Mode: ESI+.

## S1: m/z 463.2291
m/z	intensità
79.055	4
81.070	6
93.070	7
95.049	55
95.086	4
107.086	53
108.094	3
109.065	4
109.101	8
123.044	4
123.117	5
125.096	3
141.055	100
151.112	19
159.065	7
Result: Small ions: 159.065 C7H11O4+, 151.112 C10H15O+, 141.055 C7H9O3+, 109.101 C8H13+, 107.086 C8H11+, 95.049 C6H7O+, 93.070 C7H9+, 81.070 C6H9+. Elutes at 606 s.

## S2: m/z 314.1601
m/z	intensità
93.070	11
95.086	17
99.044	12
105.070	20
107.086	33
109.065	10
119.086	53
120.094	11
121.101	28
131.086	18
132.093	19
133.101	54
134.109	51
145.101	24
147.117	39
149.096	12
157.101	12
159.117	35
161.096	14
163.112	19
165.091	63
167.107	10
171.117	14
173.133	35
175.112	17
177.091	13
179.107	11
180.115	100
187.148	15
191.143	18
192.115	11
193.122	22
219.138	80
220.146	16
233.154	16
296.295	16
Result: Likely formula C15H20O6 ([M+NH4]+, ion C15H24NO6+). Elutes at 610 s.
Peak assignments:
- 93.070 = C7H9+
- 95.086 = C7H11+
- 99.044 = C5H7O2+
- 105.070 = C8H9+
- 107.086 = C8H11+
- 109.065 = C7H9O+
- 119.086 = C9H11+
- 120.094 = C9H12+•
- 131.086 = C10H11+
- 132.093 = C10H12+•
- 134.109 = C10H14+•
- 145.101 = C11H13+
- 147.117 = C11H15+
- 149.096 = C10H13O+
- 157.101 = C12H13+
- 159.117 = C12H15+
- 161.096 = C11H13O+
- 163.112 = C11H15O+
- 165.091 = C10H13O2+
- 167.107 = C10H15O2+
- 171.117 = C13H15+
- 173.133 = C13H17+
- 175.112 = C12H15O+
- 177.091 = C11H13O2+
- 179.107 = C11H15O2+
- 180.115 = C11H16O2+•
- 187.148 = C14H19+
- 191.143 = C13H19O+
- 192.115 = C12H16O2+•
- 193.122 = C12H17O2+
- 219.138 = C14H19O2+
- 220.146 = C14H20O2+•

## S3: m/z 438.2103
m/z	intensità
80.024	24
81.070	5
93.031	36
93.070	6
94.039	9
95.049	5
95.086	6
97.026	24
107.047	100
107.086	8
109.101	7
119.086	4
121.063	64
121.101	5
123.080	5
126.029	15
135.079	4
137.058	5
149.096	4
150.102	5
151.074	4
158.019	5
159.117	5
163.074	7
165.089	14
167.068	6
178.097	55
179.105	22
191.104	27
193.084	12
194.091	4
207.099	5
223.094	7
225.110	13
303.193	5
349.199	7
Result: Ion formula probably C20H33NNaO8+. Another ion of the same compound would help confirm this. Elutes at 599 s.
Peak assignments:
- 81.070 = C6H9+
- 93.031 = C4H6NaO+
- 93.070 = C7H9+
- 95.049 = C6H7O+
- 95.086 = C7H11+
- 97.026 = C3H6NaO2+
- 107.047 = C5H8NaO+
- 107.086 = C8H11+
- 109.101 = C8H13+
- 119.086 = C9H11+
- 121.063 = C6H10NaO+
- 137.058 = C6H10NaO2+
- 159.117 = C12H15+
- 163.074 = C8H12NaO2+
- 165.089 = C8H14NaO2+
- 167.068 = C7H12NaO3+
- 179.105 = C9H16NaO2+
- 191.104 = C10H16NaO2+
- 193.084 = C9H14NaO3+
- 207.099 = C10H16NaO3+
- 223.094 = C10H16NaO4+
- 225.110 = C10H18NaO4+
- 303.193 = C17H28NaO3+
- 349.199 = C18H30NaO5+

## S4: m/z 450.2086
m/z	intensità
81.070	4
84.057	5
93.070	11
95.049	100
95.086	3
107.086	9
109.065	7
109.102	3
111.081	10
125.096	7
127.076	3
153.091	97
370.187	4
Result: Small ions: 153.091 C9H13O2+, 125.096 C8H13O+, 111.081 C7H11O+, 109.065 C7H9O+, 107.086 C8H11+, 95.049 C6H7O+, 93.070 C7H9+. Elutes at 608 s.

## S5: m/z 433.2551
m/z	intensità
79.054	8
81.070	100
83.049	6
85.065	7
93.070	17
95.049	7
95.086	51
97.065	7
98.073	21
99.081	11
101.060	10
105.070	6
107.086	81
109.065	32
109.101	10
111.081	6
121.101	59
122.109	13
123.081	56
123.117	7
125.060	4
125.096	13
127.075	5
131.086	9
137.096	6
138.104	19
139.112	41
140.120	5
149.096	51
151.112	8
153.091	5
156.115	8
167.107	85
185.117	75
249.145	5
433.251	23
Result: Small ions: 167.107 C10H15O2+, 151.112 C10H15O+, 149.096 C10H13O+, 139.112 C9H15O+, 137.096 C9H13O+, 131.086 C10H11+, 127.075 C7H11O2+, 125.096 C8H13O+, 123.117 C9H15+, 111.081 C7H11O+, 109.101 C8H13+, 109.065 C7H9O+, 107.086 C8H11+, 105.070 C8H9+, 101.060 C5H9O2+, 99.081 C6H11O+, 97.065 C6H9O+, 95.086 C7H11+, 95.049 C6H7O+, 93.070 C7H9+, 85.065 C5H9O+, 83.049 C5H7O+, 81.070 C6H9+, 79.054 C6H7+. Elutes at 599 s.

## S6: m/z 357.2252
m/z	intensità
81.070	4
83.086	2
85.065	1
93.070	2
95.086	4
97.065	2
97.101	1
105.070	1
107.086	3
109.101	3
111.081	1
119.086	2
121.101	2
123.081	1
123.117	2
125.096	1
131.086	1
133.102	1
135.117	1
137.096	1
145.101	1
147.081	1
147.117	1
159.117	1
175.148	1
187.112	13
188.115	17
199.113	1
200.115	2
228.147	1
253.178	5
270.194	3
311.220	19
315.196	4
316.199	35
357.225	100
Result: Ion formula probably C17H34NaO6+. Another ion of the same compound would help confirm this. Elutes at 609 s.

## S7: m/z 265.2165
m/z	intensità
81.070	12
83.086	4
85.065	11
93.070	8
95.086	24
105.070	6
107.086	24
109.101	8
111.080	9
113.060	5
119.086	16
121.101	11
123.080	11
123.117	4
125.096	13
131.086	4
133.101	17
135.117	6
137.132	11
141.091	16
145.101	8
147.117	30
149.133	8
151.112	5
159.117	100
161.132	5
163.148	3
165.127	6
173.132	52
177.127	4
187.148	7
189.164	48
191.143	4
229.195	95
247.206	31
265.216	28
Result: The ion is C17H29O2+. Elutes at 616 s.
Peak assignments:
- 81.070 = C6H9+
- 85.065 = C5H9O+
- 93.070 = C7H9+
- 95.086 = C7H11+
- 105.070 = C8H9+
- 107.086 = C8H11+
- 109.101 = C8H13+
- 111.080 = C7H11O+
- 113.060 = C6H9O2+
- 119.086 = C9H11+
- 123.117 = C9H15+
- 125.096 = C8H13O+
- 131.086 = C10H11+
- 135.117 = C10H15+
- 137.132 = C10H17+
- 141.091 = C8H13O2+
- 145.101 = C11H13+
- 147.117 = C11H15+
- 149.133 = C11H17+
- 151.112 = C10H15O+
- 161.132 = C12H17+
- 165.127 = C11H17O+
- 187.148 = C14H19+
- 189.164 = C14H21+
- 229.195 = C17H25+
- 247.206 = C17H27O+
- 265.216 = C17H29O2+ precursor

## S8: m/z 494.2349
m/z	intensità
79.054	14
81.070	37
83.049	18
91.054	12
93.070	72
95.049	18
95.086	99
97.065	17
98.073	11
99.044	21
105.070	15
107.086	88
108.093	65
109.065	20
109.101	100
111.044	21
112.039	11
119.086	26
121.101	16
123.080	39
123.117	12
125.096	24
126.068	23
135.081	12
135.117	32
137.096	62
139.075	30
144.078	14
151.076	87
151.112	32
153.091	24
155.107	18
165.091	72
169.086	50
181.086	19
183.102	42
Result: Small ions: 169.086 C9H13O3+, 165.091 C10H13O2+, 155.107 C9H15O2+, 153.091 C9H13O2+, 151.112 C10H15O+, 151.076 C9H11O2+, 139.075 C8H11O2+, 137.096 C9H13O+, 135.117 C10H15+, 135.081 C9H11O+, 125.096 C8H13O+, 123.117 C9H15+, 119.086 C9H11+, 112.039 C5H6NO2+, 111.044 C6H7O2+, 109.101 C8H13+, 109.065 C7H9O+, 107.086 C8H11+, 105.070 C8H9+, 99.044 C5H7O2+, 97.065 C6H9O+, 95.086 C7H11+, 95.049 C6H7O+, 93.070 C7H9+, 91.054 C7H7+, 83.049 C5H7O+, 81.070 C6H9+, 79.054 C6H7+. Candidate ion formulas, none certain: C20H36N3O11+, score 0.21. Elutes at 610 s.

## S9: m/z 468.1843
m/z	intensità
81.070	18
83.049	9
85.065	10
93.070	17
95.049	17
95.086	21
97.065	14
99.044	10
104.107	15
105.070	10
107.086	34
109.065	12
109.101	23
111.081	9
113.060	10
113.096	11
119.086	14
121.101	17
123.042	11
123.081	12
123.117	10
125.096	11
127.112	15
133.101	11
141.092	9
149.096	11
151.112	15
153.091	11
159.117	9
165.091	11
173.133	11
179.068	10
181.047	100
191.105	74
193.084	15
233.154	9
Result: Small ions: 173.133 C13H17+, 159.117 C12H15+, 151.112 C10H15O+, 149.096 C10H13O+, 141.092 C8H13O2+, 127.112 C8H15O+, 125.096 C8H13O+, 123.117 C9H15+, 119.086 C9H11+, 113.096 C7H13O+, 113.060 C6H9O2+, 111.081 C7H11O+, 109.101 C8H13+, 109.065 C7H9O+, 107.086 C8H11+, 105.070 C8H9+, 104.107 C5H14NO+, 99.044 C5H7O2+, 97.065 C6H9O+, 95.086 C7H11+, 95.049 C6H7O+, 93.070 C7H9+, 85.065 C5H9O+, 83.049 C5H7O+, 81.070 C6H9+. Commonly read as 104.107 (choline), though other structures fit. Candidate ion formulas, none certain: C20H31NNaO10+, score 0.35. Elutes at 604 s.

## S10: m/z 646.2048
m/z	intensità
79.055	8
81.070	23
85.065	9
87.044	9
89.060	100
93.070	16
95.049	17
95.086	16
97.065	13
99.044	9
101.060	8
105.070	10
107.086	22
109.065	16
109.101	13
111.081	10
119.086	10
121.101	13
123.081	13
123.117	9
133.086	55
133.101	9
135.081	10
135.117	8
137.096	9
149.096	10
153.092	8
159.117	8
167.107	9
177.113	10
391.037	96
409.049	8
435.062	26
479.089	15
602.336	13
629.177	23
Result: Losses from the precursor: NH3 to 629.177. Small ions: 167.107 C10H15O2+, 159.117 C12H15+, 149.096 C10H13O+, 137.096 C9H13O+, 135.117 C10H15+, 135.081 C9H11O+, 123.117 C9H15+, 119.086 C9H11+, 111.081 C7H11O+, 109.101 C8H13+, 109.065 C7H9O+, 107.086 C8H11+, 105.070 C8H9+, 101.060 C5H9O2+, 99.044 C5H7O2+, 97.065 C6H9O+, 95.086 C7H11+, 95.049 C6H7O+, 93.070 C7H9+, 89.060 C4H9O2+, 87.044 C4H7O2+, 85.065 C5H9O+, 81.070 C6H9+, 79.055 C6H7+. Commonly read as 89.060 (polyethylene glycol unit), though other structures fit. Elutes at 599 s.

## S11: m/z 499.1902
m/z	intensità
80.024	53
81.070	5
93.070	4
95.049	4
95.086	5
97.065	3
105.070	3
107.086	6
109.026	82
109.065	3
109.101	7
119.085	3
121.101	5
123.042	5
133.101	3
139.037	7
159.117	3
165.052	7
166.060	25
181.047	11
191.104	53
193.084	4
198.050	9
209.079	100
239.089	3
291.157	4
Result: Small ions: 109.101 C8H13+, 107.086 C8H11+, 81.070 C6H9+. Elutes at 611 s.

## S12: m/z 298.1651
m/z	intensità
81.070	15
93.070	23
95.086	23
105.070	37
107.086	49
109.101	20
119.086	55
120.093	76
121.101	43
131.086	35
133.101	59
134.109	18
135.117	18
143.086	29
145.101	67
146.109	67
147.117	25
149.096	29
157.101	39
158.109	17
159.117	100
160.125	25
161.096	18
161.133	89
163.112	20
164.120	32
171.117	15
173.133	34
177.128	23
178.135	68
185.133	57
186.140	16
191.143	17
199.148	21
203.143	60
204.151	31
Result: Ion formula probably C15H24NO5+. Elutes at 610 s.
Peak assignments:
- 81.070 = C6H9+
- 93.070 = C7H9+
- 95.086 = C7H11+
- 105.070 = C8H9+
- 107.086 = C8H11+
- 109.101 = C8H13+
- 119.086 = C9H11+
- 120.093 = C9H12+•
- 131.086 = C10H11+
- 134.109 = C10H14+•
- 135.117 = C10H15+
- 143.086 = C11H11+
- 145.101 = C11H13+
- 146.109 = C11H14+•
- 147.117 = C11H15+
- 149.096 = C10H13O+
- 157.101 = C12H13+
- 158.109 = C12H14+•
- 159.117 = C12H15+
- 160.125 = C12H16+•
- 161.096 = C11H13O+
- 161.133 = C12H17+
- 163.112 = C11H15O+
- 164.120 = C11H16O+•
- 171.117 = C13H15+
- 173.133 = C13H17+
- 177.128 = C12H17O+
- 178.135 = C12H18O+•
- 185.133 = C14H17+
- 186.140 = C14H18+•
- 191.143 = C13H19O+
- 203.143 = C14H19O+
- 204.151 = C14H20O+•

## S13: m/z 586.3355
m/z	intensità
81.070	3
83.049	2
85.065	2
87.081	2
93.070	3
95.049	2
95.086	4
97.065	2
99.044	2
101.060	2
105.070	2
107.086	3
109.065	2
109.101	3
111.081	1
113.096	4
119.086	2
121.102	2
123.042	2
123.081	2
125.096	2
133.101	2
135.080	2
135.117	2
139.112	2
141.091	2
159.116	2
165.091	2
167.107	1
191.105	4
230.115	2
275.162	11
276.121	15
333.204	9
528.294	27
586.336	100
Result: Ion formula probably C31H49NNaO8+. Elutes at 604 s.
Peak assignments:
- 81.070 = C6H9+
- 83.049 = C5H7O+
- 85.065 = C5H9O+
- 87.081 = C5H11O+
- 93.070 = C7H9+
- 95.049 = C6H7O+
- 95.086 = C7H11+
- 97.065 = C6H9O+
- 99.044 = C5H7O2+
- 101.060 = C5H9O2+
- 105.070 = C8H9+
- 107.086 = C8H11+
- 109.065 = C7H9O+
- 109.101 = C8H13+
- 111.081 = C7H11O+
- 113.096 = C7H13O+
- 119.086 = C9H11+
- 123.042 = C5H8NaO2+
- 125.096 = C8H13O+
- 135.080 = C9H11O+
- 135.117 = C10H15+
- 139.112 = C9H15O+
- 141.091 = C8H13O2+
- 159.116 = C12H15+
- 165.091 = C10H13O2+
- 167.107 = C10H15O2+
- 191.105 = C10H16NaO2+
- 230.115 = C12H17NNaO2+
- 275.162 = C15H24NaO3+
- 276.121 = C13H19NNaO4+
- 333.204 = C18H30NaO4+
- 528.294 = C28H43NNaO7+
- 586.336 = C31H49NNaO8+ precursor

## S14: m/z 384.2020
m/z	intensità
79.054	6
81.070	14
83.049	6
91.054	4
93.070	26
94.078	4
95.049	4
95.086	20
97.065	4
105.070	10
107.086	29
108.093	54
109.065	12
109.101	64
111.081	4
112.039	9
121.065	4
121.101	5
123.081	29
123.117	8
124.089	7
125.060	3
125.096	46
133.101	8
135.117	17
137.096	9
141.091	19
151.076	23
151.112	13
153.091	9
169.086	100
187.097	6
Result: Ion formula probably C19H30NO7+. Elutes at 617 s.
Peak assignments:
- 79.054 = C6H7+
- 81.070 = C6H9+
- 83.049 = C5H7O+
- 91.054 = C7H7+
- 93.070 = C7H9+
- 95.049 = C6H7O+
- 95.086 = C7H11+
- 105.070 = C8H9+
- 107.086 = C8H11+
- 109.065 = C7H9O+
- 109.101 = C8H13+
- 111.081 = C7H11O+
- 112.039 = C5H6NO2+
- 121.065 = C8H9O+
- 123.117 = C9H15+
- 125.096 = C8H13O+
- 135.117 = C10H15+
- 137.096 = C9H13O+
- 141.091 = C8H13O2+
- 151.076 = C9H11O2+
- 151.112 = C10H15O+
- 153.091 = C9H13O2+
- 169.086 = C9H13O3+
- 187.097 = C9H15O4+

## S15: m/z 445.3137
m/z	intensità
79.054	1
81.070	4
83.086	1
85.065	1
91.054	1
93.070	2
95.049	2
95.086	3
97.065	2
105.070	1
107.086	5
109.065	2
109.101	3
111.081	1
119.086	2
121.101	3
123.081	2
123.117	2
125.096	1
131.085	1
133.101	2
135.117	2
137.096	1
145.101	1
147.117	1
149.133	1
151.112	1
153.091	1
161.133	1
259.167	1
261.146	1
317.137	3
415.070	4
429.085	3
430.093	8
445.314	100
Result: The ion is C22H46NaO7+. Likely class: Organooxygen compounds. Another ion of the same compound would help confirm this. Elutes at 622 s.
Peak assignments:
- 79.054 = C6H7+
- 81.070 = C6H9+
- 83.086 = C6H11+
- 85.065 = C5H9O+
- 91.054 = C7H7+
- 93.070 = C7H9+
- 95.049 = C6H7O+
- 95.086 = C7H11+
- 97.065 = C6H9O+
- 105.070 = C8H9+
- 107.086 = C8H11+
- 109.065 = C7H9O+
- 109.101 = C8H13+
- 111.081 = C7H11O+
- 119.086 = C9H11+
- 123.117 = C9H15+
- 125.096 = C8H13O+
- 131.085 = C10H11+
- 135.117 = C10H15+
- 137.096 = C9H13O+
- 145.101 = C11H13+
- 147.117 = C11H15+
- 149.133 = C11H17+
- 151.112 = C10H15O+
- 153.091 = C9H13O2+
- 161.133 = C12H17+
- 445.314 = C22H46NaO7+ precursor

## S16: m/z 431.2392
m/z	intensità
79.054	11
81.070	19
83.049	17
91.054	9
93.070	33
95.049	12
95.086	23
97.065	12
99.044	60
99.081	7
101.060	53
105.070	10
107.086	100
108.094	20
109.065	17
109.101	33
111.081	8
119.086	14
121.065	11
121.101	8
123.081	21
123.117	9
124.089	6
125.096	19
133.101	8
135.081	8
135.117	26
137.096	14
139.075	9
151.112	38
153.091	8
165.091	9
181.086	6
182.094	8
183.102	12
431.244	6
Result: Small ions: 153.091 C9H13O2+, 151.112 C10H15O+, 139.075 C8H11O2+, 137.096 C9H13O+, 135.117 C10H15+, 135.081 C9H11O+, 125.096 C8H13O+, 123.117 C9H15+, 121.065 C8H9O+, 119.086 C9H11+, 111.081 C7H11O+, 109.101 C8H13+, 109.065 C7H9O+, 107.086 C8H11+, 105.070 C8H9+, 101.060 C5H9O2+, 99.081 C6H11O+, 99.044 C5H7O2+, 97.065 C6H9O+, 95.086 C7H11+, 95.049 C6H7O+, 93.070 C7H9+, 91.054 C7H7+, 83.049 C5H7O+, 81.070 C6H9+, 79.054 C6H7+. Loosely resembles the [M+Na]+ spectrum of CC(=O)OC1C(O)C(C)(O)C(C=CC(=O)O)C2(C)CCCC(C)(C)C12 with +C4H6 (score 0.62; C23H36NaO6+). Elutes at 612 s.

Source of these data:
Source given for the study: environmental samples
Mass spectrometer: Q Exactive
Material: aerosol filter extract
Title: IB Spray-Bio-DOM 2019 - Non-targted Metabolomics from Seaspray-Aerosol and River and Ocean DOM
